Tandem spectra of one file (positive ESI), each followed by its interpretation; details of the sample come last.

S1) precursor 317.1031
119.048 7
123.044 51 C7H7O2+ (C10H10O4 lost)
124.088 4
130.067 8
145.051 9
147.045 22 C9H7O2+ (C8H10O4 lost)
149.061 9
153.056 9
165.054 100 C9H9O3+ (C8H8O3 lost)
166.054 7
179.069 10
185.068 8
188.068 5
195.069 5
196.074 6
202.107 8
207.064 15 C11H11O4+ (C6H6O2 lost)
253.104 5
317.101 5 precursor
-> Likely formula C17H16O6 ([M+H]+, ion C17H17O6+). It comes off at 3.7 min.

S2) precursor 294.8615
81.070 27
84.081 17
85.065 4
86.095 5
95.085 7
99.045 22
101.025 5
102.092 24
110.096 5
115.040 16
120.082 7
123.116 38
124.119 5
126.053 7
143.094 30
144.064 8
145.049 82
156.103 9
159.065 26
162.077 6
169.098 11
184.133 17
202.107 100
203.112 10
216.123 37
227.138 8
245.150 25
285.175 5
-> Low-mass fragments fit 84.081 C5H10N+, 81.070 C6H9+. Possible markers: 84.081 (lysine or pipecolate immonium). Formula: undetermined. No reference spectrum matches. It comes off at 3.0 min.

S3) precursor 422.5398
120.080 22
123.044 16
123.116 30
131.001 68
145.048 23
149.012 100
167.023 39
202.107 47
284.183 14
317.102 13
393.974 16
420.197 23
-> Low-mass fragments fit 123.116 C9H15+, 123.044 C7H7O2+. Formula: undetermined. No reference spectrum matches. It comes off at 3.4 min.

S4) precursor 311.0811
92.050 23 C6H6N+ (*c1ccc(N)cc1)
93.055 2
108.044 38 C6H6NO+
109.048 3
110.060 3
125.058 3
127.050 4
141.053 4
154.061 12 C6H8N3O2+ (*Nc1cc(OC)nc(OC)n1)
155.068 8
156.012 40 C6H6NO2S+ (*S(=O)(=O)c1ccc(N)cc1)
156.077 100 C6H10N3O2+ (*Nc1cc(OC)nc(OC)n1)
157.014 3
157.079 6
173.058 8
218.023 8 C6H8N3O4S+ (*S(=O)(=O)Nc1cc(OC)nc(OC)n1)
230.080 5
245.103 11 C12H13N4O2+ (H2O2S lost)
311.081 16 precursor
-> Likely Sulfadimethoxine, COc1cc(NS(=O)(=O)c2ccc(N)cc2)nc(OC)n1 (C12H14N4O4S, [M+H]+). It comes off at 3.9 min.
Ranked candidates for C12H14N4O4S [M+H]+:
- Sulfadimethoxine, COc1cc(NS(=O)(=O)c2ccc(N)cc2)nc(OC)n1: 79%
- sulphamoprine, COc1cc(OC)nc(NS(=O)(=O)c2ccc(N)cc2)n1: 9%
- Sulfadoxine, COc1ncnc(NS(=O)(=O)c2ccc(N)cc2)c1OC: 5%
- other: 7%

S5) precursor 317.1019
86.097 8
119.047 4
123.044 29 C7H7O2+ (C10H10O4 lost)
124.049 2
137.058 4
147.045 18 C9H7O2+ (C8H10O4 lost)
149.060 2
153.056 6
157.134 4
161.059 7 C10H9O2+ (C7H8O4 lost)
165.054 100 C9H9O3+ (C8H8O3 lost)
166.057 11
177.053 2
179.069 3
189.054 2
207.064 11 C11H11O4+ (C6H6O2 lost)
-> Likely formula C17H16O6 ([M+H]+, ion C17H17O6+). It comes off at 2.9 min.

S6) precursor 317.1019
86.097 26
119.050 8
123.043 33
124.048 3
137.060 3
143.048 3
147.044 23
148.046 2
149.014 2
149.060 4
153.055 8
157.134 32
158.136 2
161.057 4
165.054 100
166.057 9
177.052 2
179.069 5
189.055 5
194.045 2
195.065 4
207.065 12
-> Low-mass fragments fit 157.134 C8H17N2O+, 86.097 C5H12N+. Possible markers: 86.097 (leucine or isoleucine immonium). Formula: undetermined. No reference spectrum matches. It comes off at 2.9 min.

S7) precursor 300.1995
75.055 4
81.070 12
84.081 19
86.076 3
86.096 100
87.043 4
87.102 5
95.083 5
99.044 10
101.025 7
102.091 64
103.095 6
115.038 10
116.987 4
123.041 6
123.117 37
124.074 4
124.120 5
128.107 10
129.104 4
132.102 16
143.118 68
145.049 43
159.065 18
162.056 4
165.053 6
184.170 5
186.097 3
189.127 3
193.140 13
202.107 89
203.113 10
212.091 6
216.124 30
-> Low-mass fragments fit 143.118 C7H15N2O+, 132.102 C6H14NO2+, 128.107 C7H14NO+, 123.117 C9H15+, 102.091 C5H12NO+, 99.044 C5H7O2+, 86.096 C5H12N+, 84.081 C5H10N+, 81.070 C6H9+. Possible markers: 86.096 (leucine or isoleucine immonium), 84.081 (lysine or pipecolate immonium). Formula: undetermined. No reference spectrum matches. It comes off at 3.0 min.

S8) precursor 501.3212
119.086 13 C9H11+
123.079 19
133.102 8 C10H13+
135.117 7 C10H15+
143.086 8 C11H11+
145.101 17 C11H13+
147.118 9
159.118 10
161.131 9
171.118 8 C13H15+
173.132 15 C13H17+
177.130 7
185.133 17 C14H17+
187.149 31 C14H19+
191.142 9 C13H19O+
199.148 11 C15H19+
201.163 10 C15H21+
203.145 9
211.148 7 C16H19+
213.162 9
215.142 13 C15H19O+
217.156 7
229.158 9 C16H21O+
231.138 11 C15H19O2+
393.276 8
419.297 19
420.299 7
435.288 15 C29H39O3+ (CH6O3 lost)
437.304 33 C29H41O3+ (CH2O2 + H2O lost)
438.308 11
439.283 7 C28H39O4+ (C2H6O2 lost)
457.295 100 C28H41O5+ (C2H4O lost)
458.298 35
459.303 8
465.299 15 C30H41O4+ (2 H2O lost)
483.311 23 C30H43O5+ (H2O lost)
-> Likely formula C30H44O6 ([M+H]+, ion C30H45O6+). It comes off at 4.2 min.

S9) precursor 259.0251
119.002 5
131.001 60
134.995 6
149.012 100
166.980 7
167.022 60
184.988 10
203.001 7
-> Likely metal adduct ion. It comes off at 4.5 min.

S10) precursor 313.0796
81.070 5 C6H9+
99.044 6 C5H7O2+
102.088 5
116.071 4
119.049 6 C8H7O+ (C6H7N2NaO4 lost)
120.081 17 C8H10N+ (C6H4NNaO5 lost)
123.044 24 C7H7O2+ (C7H7N2NaO3 lost)
123.117 8
131.001 12
135.044 4
137.014 4
145.048 11
147.042 12 C7H8NaO2+ (C7H6N2O3 lost)
149.013 23
149.061 7
153.056 5
156.139 9
161.057 10 C8H10NaO2+ (C6H4N2O3 lost)
165.054 100 C9H9O3+ (C5H5N2NaO2 lost)
167.023 18
175.029 4
176.984 4
177.055 5 C10H9O3+ (C4H5N2NaO2 lost)
179.072 4
202.108 14
207.038 4
207.064 13 C11H11O4+ (C3H3N2NaO lost)
239.044 8
283.109 4
295.073 3
-> Tentative composition C14H14N2NaO5+. Another ion of the same compound would help confirm this. It comes off at 3.2 min.

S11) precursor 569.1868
73.029 2
85.028 3
97.028 5 C5H5O2+
107.049 90 C7H7O+
108.053 7
115.038 6 C5H7O3+
127.039 4 C6H7O3+
133.049 3
145.049 4 C6H9O4+
149.060 8 C9H9O2+
169.049 40 C8H9O4+
170.053 3
211.060 3
235.061 2
275.091 100 C15H15O5+
276.095 17
277.097 2
299.091 2
317.102 5 C17H17O6+
341.102 4
353.102 3
-> Likely formula C26H32O14 ([M+H]+, ion C26H33O14+). It comes off at 3.5 min.
Ranked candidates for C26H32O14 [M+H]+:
- O=C(CCc1ccc(O)cc1)c1c(O)cc(O)cc1OC1OC(COC2OCC(O)C(O)C2O)C(O)C(O)C1O: 30%
- Phloretin xylosyl-galactoside, O=C(CCc1ccc(O)cc1)c1c(O)cc(O)cc1OC1OC(CO)C(O)C(O)C1OC1OC(CO)C(O)C1O: 4%
- other: 66%

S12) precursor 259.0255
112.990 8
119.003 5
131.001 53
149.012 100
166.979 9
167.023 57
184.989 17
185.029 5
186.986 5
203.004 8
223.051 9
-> Likely metal adduct ion. It comes off at 5.0 min.

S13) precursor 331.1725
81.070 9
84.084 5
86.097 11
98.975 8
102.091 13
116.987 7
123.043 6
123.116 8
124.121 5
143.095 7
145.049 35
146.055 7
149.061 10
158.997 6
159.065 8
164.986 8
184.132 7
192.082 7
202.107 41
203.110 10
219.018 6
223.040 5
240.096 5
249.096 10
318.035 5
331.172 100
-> Low-mass fragments fit 123.116 C9H15+, 102.091 C5H12NO+, 86.097 C5H12N+, 81.070 C6H9+. Possible markers: 86.097 (leucine or isoleucine immonium). Formula: undetermined. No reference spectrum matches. It comes off at 3.3 min.

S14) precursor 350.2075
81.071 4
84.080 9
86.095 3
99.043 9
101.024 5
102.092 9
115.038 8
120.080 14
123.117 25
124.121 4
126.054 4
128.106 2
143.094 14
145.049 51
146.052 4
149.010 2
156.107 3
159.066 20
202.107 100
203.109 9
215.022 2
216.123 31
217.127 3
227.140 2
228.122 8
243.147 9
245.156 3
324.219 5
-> Formula candidates: C18H28N3O4+ (62% of fragment height). The first would be C18H27N3O4 as [M+H]+. If C18H28N3O4+: main product ions: 228.122 C11H18NO4+, 216.123 C10H18NO4+, 202.107 C9H16NO4+, 159.066 C7H11O4+, 145.049 C6H9O4+, 126.054 C6H8NO2+, 123.117 C9H15+, 120.080 C8H10N+, 115.038 C5H7O3+, 102.092 C5H12NO+, 101.024 C4H5O3+, 99.043 C5H7O2+, 84.080 C5H10N+, 81.071 C6H9+. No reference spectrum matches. It comes off at 3.2 min.

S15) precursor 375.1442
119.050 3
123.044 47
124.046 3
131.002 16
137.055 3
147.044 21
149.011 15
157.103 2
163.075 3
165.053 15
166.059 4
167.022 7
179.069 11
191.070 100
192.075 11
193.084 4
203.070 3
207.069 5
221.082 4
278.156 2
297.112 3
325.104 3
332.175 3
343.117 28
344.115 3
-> Precursor loses CH4O to 343.117. Low-mass fragments fit 123.044 C7H7O2+. Formula: undetermined. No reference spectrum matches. It comes off at 5.0 min.

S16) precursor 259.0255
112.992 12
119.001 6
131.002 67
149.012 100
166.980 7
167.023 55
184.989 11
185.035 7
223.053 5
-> Likely metal adduct ion. It comes off at 4.7 min.

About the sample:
Source given for the study: food metagenome
Instrument: maXis
Study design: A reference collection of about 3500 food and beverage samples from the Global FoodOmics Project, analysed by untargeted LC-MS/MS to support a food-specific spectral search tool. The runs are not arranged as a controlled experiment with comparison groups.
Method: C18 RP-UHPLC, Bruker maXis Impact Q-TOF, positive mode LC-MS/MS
Extract: ethanol
Material: food and beverage
Project: Global Foodomics dataset 3500
